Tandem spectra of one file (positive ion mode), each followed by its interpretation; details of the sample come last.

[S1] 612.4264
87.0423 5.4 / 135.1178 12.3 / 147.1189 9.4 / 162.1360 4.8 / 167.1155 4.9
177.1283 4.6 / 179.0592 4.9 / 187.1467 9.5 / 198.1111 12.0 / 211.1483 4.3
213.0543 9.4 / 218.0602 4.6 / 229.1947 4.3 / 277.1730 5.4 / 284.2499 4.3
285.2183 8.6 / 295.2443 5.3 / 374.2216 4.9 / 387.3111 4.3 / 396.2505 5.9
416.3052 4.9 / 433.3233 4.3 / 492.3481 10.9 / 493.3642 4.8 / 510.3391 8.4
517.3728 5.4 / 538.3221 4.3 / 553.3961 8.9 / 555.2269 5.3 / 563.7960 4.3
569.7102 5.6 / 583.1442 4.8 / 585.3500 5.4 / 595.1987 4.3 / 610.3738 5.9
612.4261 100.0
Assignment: Best ion formula, uncertain: C37H58NO6+. A better scan would help confirm this. Elutes at 7.2 min.
Fragment ions: 612.4261: C37H58NO6+ precursor | 510.3391: C35H44NO2+ | 493.3642: C33H49O3+ | 492.3481: C32H46NO3+ | 387.3111: C22H43O5+ | 295.2443: C22H31+ | 229.1947: C17H25+ | 218.0602: C15H8NO+ | 213.0543: C13H9O3+ | 211.1483: C16H19+ | 198.1111: C10H16NO3+ | 187.1467: C14H19+ | 177.1283: C12H17O+ | 135.1178: C10H15+

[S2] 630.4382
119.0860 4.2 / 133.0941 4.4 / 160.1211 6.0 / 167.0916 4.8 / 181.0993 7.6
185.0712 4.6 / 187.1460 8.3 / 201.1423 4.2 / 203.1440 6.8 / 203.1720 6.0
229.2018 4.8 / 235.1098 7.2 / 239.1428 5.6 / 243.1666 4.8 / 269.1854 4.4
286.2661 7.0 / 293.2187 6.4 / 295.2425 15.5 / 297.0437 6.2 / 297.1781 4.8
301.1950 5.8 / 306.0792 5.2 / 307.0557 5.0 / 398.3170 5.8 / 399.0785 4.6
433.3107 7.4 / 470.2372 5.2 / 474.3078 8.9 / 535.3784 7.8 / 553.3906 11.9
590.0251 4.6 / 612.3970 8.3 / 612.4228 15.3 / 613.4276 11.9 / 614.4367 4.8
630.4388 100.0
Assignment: Best ion formula, uncertain: C37H60NO7+. A better scan would help confirm this. Elutes at 7.4 min.
Fragment ions: 630.4388: C37H60NO7+ precursor | 612.4228: C37H58NO6+ (loss of H2O) | 553.3906: C35H53O5+ (loss of C2H7NO2) | 535.3784: C35H51O4+ (loss of C2H9NO3) | 301.1950: C23H25+ | 295.2425: C22H31+ | 239.1428: C17H19O+ | 235.1098: C17H15O+ | 203.1440: C14H19O+ | 167.0916: C6H15O5+ | 119.0860: C9H11+

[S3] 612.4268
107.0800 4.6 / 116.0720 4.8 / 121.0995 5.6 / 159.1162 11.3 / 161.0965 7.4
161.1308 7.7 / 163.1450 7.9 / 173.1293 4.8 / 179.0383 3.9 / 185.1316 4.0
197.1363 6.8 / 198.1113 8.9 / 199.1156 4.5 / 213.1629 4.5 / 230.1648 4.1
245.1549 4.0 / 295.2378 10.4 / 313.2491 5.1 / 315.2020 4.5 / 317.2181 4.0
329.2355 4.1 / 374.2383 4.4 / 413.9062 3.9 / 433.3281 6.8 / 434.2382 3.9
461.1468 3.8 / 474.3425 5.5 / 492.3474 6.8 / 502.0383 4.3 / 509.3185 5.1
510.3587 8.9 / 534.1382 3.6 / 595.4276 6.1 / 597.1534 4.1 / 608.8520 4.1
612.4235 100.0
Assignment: Best ion formula, uncertain: C37H58NO6+. A better scan would help confirm this. Elutes at 7.3 min.

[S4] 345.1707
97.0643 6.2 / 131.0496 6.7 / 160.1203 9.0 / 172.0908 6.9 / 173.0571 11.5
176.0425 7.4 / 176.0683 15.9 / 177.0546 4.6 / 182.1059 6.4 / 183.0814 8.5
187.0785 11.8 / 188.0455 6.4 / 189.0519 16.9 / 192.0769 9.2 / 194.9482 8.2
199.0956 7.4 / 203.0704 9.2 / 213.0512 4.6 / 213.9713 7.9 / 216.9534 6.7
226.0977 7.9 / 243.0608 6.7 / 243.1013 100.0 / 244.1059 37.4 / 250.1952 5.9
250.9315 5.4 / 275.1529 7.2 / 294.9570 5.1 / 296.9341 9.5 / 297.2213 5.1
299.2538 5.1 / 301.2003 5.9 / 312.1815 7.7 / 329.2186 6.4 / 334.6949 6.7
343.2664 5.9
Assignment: Ion C20H25O5+, likely [M+H]+ of C20H24O5; structure open. Elutes at 7.2 min.
Fragment ions: 243.1013: C15H15O3+ | 203.0704: C12H11O3+ | 199.0956: C10H15O4+ | 183.0814: C13H11O+ | 177.0546: C10H9O3+ | 131.0496: C9H7O+ | 97.0643: C6H9O+

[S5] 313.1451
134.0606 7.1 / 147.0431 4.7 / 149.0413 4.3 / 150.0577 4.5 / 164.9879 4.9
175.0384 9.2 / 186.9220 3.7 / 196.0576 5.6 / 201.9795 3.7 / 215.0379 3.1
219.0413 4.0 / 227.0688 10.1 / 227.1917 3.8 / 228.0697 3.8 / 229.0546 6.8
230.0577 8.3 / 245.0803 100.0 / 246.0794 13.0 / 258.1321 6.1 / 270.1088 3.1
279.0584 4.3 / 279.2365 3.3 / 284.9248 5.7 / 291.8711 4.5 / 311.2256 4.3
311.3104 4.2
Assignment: Ion C19H21O4+, likely [M+H]+ of C19H20O4; structure open. A better scan would help confirm this. Elutes at 7.4 min.
Fragment ions: 245.0803: C14H13O4+ (loss of C5H8) | 227.0688: C14H11O3+ (loss of C5H10O) | 175.0384: C10H7O3+ | 147.0431: C9H7O2+

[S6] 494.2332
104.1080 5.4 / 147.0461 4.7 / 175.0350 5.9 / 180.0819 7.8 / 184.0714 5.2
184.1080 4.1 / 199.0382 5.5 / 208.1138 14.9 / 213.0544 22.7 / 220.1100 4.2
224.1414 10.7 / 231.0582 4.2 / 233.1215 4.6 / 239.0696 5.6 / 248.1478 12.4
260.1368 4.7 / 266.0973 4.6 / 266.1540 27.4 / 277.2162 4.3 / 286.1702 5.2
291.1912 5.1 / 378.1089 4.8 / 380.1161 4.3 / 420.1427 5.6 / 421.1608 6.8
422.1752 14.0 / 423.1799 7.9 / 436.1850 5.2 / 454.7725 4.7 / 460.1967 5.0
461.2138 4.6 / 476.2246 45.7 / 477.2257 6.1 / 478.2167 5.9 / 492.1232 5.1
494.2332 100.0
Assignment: Neutral losses: H2O to 476.2246. Low-mass fragments fit 104.1080 C5H14NO+. Formula: undetermined. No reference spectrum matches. Elutes at 7.3 min.

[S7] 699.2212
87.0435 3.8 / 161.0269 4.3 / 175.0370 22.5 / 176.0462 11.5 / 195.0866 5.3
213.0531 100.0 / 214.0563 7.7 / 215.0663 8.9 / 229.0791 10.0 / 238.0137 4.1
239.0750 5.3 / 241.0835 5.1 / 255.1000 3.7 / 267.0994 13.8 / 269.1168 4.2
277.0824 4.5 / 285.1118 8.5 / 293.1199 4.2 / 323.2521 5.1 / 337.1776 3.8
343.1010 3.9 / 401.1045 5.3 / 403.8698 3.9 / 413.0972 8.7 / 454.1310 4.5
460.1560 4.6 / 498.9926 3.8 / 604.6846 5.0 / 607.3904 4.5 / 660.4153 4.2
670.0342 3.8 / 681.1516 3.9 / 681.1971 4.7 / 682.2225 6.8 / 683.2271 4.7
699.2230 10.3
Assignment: Candidate ion formulas, none certain: C28H40N2NaO17+ (89% of fragment height). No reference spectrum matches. Elutes at 7.3 min.

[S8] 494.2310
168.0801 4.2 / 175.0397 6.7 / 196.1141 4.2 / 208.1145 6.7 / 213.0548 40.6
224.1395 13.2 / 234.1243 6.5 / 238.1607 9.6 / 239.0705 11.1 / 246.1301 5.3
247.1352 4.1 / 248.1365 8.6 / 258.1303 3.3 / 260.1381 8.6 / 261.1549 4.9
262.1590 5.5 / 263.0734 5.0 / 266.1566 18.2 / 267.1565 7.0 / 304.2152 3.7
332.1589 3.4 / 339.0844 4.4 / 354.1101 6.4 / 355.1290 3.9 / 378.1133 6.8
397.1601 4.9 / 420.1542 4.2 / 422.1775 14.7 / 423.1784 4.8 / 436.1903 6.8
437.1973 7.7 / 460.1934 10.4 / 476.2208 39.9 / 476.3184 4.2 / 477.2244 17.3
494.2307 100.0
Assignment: Neutral losses: H2O to 476.2208. Candidate ion formulas, none certain: C24H36N3O6S+ (100% of fragment height). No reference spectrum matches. Elutes at 7.3 min.

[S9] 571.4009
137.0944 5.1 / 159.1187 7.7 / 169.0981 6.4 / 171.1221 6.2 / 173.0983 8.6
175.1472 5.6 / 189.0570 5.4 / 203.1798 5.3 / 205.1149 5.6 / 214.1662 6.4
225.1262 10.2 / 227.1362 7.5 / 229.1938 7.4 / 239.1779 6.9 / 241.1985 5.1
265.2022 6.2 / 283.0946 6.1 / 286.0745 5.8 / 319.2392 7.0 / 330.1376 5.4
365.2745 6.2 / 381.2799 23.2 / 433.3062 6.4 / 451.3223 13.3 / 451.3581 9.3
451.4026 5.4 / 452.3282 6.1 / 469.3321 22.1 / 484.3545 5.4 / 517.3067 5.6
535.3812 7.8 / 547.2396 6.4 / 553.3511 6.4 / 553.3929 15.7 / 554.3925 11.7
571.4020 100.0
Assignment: Best ion formula, uncertain: C35H55O6+. Elutes at 7.3 min.
Fragment ions: 571.4020: C35H55O6+ precursor | 553.3929: C35H53O5+ (loss of H2O) | 535.3812: C35H51O4+ (loss of 2 H2O) | 469.3321: C30H45O4+ | 451.3581: C31H47O2+ | 451.3223: C30H43O3+ | 381.2799: C26H37O2+ | 319.2392: C24H31+ | 283.0946: C17H15O4+ | 265.2022: C13H29O5+ | 239.1779: C18H23+ | 229.1938: C17H25+ | 225.1262: C16H17O+ | 203.1798: C15H23+ | 175.1472: C13H19+
Chance of each structure for C35H54O6 [M+H]+: CCC(C)C(=O)OC1CC(C)(C)CC2C3=CCC4C56CCC(O)(OC5)C(C)(C)C6CCC4(C)C3(C)CCC12C(=O)O (0.14) | CCC(C)C(=O)OCC1(C)C2CCC3(C)C(CC=C4C5CC(C)(C)CCC5(C(=O)O)CCC43C)C23CCC1(O)OC3 (0.03) | other (0.83)

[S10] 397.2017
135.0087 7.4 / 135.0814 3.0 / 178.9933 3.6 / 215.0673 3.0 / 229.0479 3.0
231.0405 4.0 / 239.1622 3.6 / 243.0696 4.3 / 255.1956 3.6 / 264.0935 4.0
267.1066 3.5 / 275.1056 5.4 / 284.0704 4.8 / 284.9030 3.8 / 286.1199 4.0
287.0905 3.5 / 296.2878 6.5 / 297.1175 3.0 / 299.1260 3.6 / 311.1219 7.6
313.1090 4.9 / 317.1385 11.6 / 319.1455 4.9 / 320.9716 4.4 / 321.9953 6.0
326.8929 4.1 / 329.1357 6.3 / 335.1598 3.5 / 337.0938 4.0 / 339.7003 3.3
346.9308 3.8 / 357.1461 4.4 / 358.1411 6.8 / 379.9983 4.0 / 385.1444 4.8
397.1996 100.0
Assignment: Best ion formula, uncertain: C24H29O5+. Elutes at 7.2 min.

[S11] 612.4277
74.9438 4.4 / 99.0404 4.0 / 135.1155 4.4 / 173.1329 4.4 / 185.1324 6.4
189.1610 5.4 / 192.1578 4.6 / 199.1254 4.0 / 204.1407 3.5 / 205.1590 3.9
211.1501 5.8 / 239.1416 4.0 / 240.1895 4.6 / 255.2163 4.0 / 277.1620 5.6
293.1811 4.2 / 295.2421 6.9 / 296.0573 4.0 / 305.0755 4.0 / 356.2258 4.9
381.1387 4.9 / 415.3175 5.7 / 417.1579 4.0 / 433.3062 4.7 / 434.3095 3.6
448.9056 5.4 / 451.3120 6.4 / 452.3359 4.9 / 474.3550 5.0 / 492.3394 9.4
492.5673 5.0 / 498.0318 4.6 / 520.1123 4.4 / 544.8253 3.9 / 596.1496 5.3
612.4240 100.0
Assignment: Best ion formula, uncertain: C37H58NO6+. A better scan would help confirm this. Elutes at 7.3 min.

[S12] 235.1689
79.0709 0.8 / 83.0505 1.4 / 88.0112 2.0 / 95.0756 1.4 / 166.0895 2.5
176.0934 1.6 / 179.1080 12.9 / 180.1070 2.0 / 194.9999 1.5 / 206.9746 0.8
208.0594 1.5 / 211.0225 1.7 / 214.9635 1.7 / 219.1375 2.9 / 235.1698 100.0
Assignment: Best ion formula, uncertain: C15H23O2+. Elutes at 7.1 min.
Fragment ions: 235.1698: C15H23O2+ precursor | 219.1375: C14H19O2+ (loss of CH4) | 179.1080: C11H15O2+ (loss of C4H8) | 83.0505: C5H7O+

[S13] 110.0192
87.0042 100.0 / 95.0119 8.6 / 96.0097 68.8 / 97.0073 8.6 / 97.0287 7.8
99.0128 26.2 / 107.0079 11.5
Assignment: Reads as magnesium adduct ion (MgC2H7O2Na+). Elutes at 7.3 min.

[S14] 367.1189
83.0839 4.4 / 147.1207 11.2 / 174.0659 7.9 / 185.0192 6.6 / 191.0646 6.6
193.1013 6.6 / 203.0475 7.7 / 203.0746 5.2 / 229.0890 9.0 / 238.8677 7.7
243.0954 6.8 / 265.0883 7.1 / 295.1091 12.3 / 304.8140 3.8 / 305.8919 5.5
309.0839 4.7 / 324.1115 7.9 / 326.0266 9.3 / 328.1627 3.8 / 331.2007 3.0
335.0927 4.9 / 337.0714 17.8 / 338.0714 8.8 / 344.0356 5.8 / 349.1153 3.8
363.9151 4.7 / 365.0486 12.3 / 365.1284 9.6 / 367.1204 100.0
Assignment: Best ion formula, uncertain: C21H19O6+. A better scan would help confirm this. Elutes at 7.1 min.

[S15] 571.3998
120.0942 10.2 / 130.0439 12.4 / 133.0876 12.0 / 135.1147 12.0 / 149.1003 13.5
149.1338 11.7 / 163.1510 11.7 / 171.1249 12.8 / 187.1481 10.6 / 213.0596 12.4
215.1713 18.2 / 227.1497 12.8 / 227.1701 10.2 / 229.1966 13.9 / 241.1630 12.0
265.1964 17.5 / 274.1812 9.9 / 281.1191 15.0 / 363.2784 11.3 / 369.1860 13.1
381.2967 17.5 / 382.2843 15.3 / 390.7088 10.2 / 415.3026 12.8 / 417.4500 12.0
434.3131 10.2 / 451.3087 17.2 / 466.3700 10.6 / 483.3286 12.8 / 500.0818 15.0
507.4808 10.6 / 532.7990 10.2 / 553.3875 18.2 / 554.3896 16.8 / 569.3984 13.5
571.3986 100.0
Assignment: Best ion formula, uncertain: C35H55O6+. A better scan would help confirm this. Some main peaks are unassigned, so the spectrum may be mixed. Elutes at 7.2 min.

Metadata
Organism or sample type: Citrus sinensis
Acquired on: maXis 4G
Preparation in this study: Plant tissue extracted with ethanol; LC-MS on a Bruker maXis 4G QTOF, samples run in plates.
Health: Sick
Genotype: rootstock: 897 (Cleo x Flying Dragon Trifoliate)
Material: Roots
Strain: Ruby Red
Hlb disease rating: 3
Title: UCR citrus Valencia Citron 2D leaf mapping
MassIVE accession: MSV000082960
